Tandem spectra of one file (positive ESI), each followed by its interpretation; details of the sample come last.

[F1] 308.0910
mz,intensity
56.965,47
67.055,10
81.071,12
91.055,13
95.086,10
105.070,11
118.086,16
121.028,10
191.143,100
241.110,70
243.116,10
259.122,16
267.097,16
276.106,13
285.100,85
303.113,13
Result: By mass alone: 118.086 C5H12NO2+, 95.086 C7H11+, 91.055 C7H7+, 81.071 C6H9+, 67.055 C5H7+. No formula scored well. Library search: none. tR 5.0 min.

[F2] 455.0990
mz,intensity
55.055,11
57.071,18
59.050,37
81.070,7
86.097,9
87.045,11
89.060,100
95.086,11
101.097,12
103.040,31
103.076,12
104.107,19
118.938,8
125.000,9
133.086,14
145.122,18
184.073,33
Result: By mass alone: 104.107 C5H14NO+, 103.040 C4H7O3+, 95.086 C7H11+, 89.060 C4H9O2+, 87.045 C4H7O2+, 86.097 C5H12N+, 81.070 C6H9+, 59.050 C3H7O+, 57.071 C4H9+, 55.055 C4H7+. Often a marker: 104.107 (choline), 89.060 (polyethylene glycol unit); isomers are possible. No formula scored well. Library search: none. tR 5.0 min.

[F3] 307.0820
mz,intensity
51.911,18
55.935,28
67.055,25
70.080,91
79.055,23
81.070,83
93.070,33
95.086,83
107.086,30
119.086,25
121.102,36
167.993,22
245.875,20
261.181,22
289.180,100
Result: By mass alone: 121.102 C9H13+, 119.086 C9H11+, 107.086 C8H11+, 95.086 C7H11+, 93.070 C7H9+, 81.070 C6H9+, 79.055 C6H7+, 67.055 C5H7+. No formula scored well. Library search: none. tR 4.9 min.

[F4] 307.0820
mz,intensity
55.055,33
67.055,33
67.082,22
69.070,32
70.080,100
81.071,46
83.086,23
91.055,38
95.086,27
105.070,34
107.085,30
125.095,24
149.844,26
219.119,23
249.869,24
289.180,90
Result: Tentative composition C16H11N4O3+. This spectrum alone may not be enough to confirm it. tR 5.0 min.

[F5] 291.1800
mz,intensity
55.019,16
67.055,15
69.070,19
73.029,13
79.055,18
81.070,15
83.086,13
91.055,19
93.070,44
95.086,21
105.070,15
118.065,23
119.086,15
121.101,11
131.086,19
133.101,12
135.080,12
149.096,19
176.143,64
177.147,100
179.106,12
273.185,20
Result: Likely formula C14H26O6 ([M+H]+, ion C14H27O6+). A better scan would help confirm this. (p = 0.83). tR 5.0 min.
Peak assignments: 55.019 C3H3O+; 67.055 C5H7+; 69.070 C5H9+; 73.029 C3H5O2+; 79.055 C6H7+; 81.070 C6H9+; 83.086 C6H11+; 91.055 C7H7+; 93.070 C7H9+ (loss of C7H18O6); 95.086 C7H11+ (loss of C7H16O6); 105.070 C8H9+ (loss of C6H18O6); 119.086 C9H11+ (loss of C5H16O6); 121.101 C9H13+ (loss of C5H14O6); 131.086 C10H11+ (loss of C4H16O6); 133.101 C10H13+ (loss of C4H14O6); 135.080 C9H11O+ (loss of C5H16O5); 149.096 C10H13O+ (loss of C4H14O5); 179.106 C11H15O2+ (loss of C3H12O4)

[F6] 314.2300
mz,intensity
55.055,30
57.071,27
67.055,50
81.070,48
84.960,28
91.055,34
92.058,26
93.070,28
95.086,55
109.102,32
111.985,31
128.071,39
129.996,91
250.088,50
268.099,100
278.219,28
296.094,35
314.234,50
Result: Tentative composition C17H32NO4+. A better scan would help confirm this. tR 5.0 min.

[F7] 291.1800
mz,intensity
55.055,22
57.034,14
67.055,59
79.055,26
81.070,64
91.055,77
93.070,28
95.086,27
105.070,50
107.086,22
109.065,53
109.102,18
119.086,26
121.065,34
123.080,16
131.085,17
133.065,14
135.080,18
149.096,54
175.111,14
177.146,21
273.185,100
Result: Tentative composition C14H27O6+. (p = 0.53). tR 5.0 min.
Peak assignments: 55.055 C4H7+; 57.034 C3H5O+; 67.055 C5H7+; 79.055 C6H7+; 81.070 C6H9+; 91.055 C7H7+; 93.070 C7H9+ (loss of C7H18O6); 95.086 C7H11+ (loss of C7H16O6); 105.070 C8H9+ (loss of C6H18O6); 107.086 C8H11+ (loss of C6H16O6); 109.065 C7H9O+ (loss of C7H18O5); 109.102 C8H13+ (loss of C6H14O6); 119.086 C9H11+ (loss of C5H16O6); 121.065 C8H9O+ (loss of C6H18O5); 123.080 C8H11O+ (loss of C6H16O5); 131.085 C10H11+ (loss of C4H16O6); 133.065 C9H9O+ (loss of C5H18O5); 135.080 C9H11O+ (loss of C5H16O5); 149.096 C10H13O+ (loss of C4H14O5); 175.111 C12H15O+ (loss of C2H12O5)

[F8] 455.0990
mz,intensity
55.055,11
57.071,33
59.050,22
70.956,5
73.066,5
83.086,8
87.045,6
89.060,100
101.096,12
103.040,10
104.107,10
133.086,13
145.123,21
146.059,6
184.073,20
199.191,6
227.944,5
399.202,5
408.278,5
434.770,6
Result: By mass alone: 104.107 C5H14NO+, 103.040 C4H7O3+, 89.060 C4H9O2+, 87.045 C4H7O2+, 83.086 C6H11+, 59.050 C3H7O+, 57.071 C4H9+, 55.055 C4H7+. Often a marker: 89.060 (polyethylene glycol unit); isomers are possible. No formula scored well. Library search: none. tR 5.0 min.

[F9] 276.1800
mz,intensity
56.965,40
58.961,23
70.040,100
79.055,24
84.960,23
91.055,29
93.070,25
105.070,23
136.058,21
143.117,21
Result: The ion is C13H26NO5+. A better scan would help confirm this. (p = 0.96). tR 5.0 min.
Peak assignments: 79.055 C6H7+ (loss of C7H19NO5); 91.055 C7H7+ (loss of C6H19NO5); 93.070 C7H9+ (loss of C6H17NO5); 105.070 C8H9+ (loss of C5H17NO5)

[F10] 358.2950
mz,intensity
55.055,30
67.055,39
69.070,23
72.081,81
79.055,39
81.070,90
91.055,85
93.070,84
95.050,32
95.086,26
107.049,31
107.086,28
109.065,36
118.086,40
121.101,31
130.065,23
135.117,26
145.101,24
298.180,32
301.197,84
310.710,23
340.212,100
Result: Tentative composition C20H40NO4+. A better scan would help confirm this. (p = 0.79). tR 5.0 min.
Peak assignments: 55.055 C4H7+; 67.055 C5H7+; 69.070 C5H9+; 79.055 C6H7+; 81.070 C6H9+; 91.055 C7H7+; 93.070 C7H9+; 95.050 C6H7O+; 95.086 C7H11+; 107.049 C7H7O+; 107.086 C8H11+; 109.065 C7H9O+; 121.101 C9H13+; 135.117 C10H15+; 145.101 C11H13+

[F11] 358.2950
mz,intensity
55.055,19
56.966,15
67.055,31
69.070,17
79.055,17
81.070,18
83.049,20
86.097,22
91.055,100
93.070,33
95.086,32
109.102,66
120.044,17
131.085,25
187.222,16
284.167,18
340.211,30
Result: Tentative composition C20H40NO4+. (p = 0.81). tR 5.0 min.
Peak assignments: 55.055 C4H7+; 67.055 C5H7+; 69.070 C5H9+; 79.055 C6H7+; 81.070 C6H9+; 83.049 C5H7O+; 91.055 C7H7+; 93.070 C7H9+; 95.086 C7H11+; 109.102 C8H13+; 131.085 C10H11+

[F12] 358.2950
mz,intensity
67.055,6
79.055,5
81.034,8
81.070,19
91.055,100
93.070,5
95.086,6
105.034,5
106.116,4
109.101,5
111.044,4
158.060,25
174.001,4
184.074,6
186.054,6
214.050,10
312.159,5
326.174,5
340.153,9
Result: Tentative composition C20H40NO4+. A better scan would help confirm this. (p = 0.71). tR 5.0 min.
Peak assignments: 67.055 C5H7+; 79.055 C6H7+; 81.034 C5H5O+; 81.070 C6H9+; 91.055 C7H7+; 93.070 C7H9+; 95.086 C7H11+; 105.034 C7H5O+; 109.101 C8H13+; 111.044 C6H7O2+

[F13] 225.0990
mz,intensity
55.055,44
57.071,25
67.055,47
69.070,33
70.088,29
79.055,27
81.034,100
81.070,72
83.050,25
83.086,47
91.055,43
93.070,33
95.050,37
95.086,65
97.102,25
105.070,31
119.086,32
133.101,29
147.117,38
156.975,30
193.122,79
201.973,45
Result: By mass alone: 119.086 C9H11+, 105.070 C8H9+, 95.086 C7H11+, 93.070 C7H9+, 91.055 C7H7+, 83.086 C6H11+, 81.070 C6H9+, 79.055 C6H7+, 69.070 C5H9+, 67.055 C5H7+, 57.071 C4H9+, 55.055 C4H7+. Often a marker: 91.055 (benzyl or tropylium); isomers are possible. No formula scored well. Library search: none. tR 5.0 min.

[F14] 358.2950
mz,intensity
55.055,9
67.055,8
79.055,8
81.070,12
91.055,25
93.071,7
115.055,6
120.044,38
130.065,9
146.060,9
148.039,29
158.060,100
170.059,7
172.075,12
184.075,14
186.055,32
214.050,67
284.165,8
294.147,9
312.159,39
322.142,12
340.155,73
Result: Tentative composition C20H40NO4+. A better scan would help confirm this. tR 5.0 min.

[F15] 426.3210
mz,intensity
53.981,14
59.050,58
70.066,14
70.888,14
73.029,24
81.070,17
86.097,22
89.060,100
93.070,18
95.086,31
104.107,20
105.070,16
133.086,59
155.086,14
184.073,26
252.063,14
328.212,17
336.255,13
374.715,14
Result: Tentative composition C24H44NO5+. (p = 0.64). tR 5.0 min.
Peak assignments: 59.050 C3H7O+; 70.066 C4H8N+; 73.029 C3H5O2+; 81.070 C6H9+; 86.097 C5H12N+; 93.070 C7H9+; 95.086 C7H11+; 104.107 C5H14NO+; 105.070 C8H9+; 155.086 C12H11+; 328.212 C17H30NO5+ (loss of C7H14); 336.255 C20H34NO3+ (loss of C4H10O2)

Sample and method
Source: Papio
Acquired on: Q Exactive
Preparation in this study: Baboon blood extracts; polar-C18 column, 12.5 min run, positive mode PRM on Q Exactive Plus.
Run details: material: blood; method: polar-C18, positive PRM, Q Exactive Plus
Project: Massive UTEP BB Pos PRM 04192019
MassIVE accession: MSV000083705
